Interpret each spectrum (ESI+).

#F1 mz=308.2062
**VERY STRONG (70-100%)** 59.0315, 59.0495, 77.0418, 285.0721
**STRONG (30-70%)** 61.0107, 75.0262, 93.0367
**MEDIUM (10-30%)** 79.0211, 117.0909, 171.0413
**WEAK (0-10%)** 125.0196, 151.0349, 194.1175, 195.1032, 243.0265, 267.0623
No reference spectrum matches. No confident formula. Fragments with one fitting formula: 117.0909 C6H13O2+, 59.0495 C3H7O+.

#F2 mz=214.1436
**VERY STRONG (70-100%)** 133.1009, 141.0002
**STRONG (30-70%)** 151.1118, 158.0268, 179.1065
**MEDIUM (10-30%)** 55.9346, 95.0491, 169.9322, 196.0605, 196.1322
Best ion formula, uncertain: C11H20NO3+. The call may need more than this one scan.

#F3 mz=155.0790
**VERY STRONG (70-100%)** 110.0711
Best ion formula, uncertain: C5H12N2NaO2+.
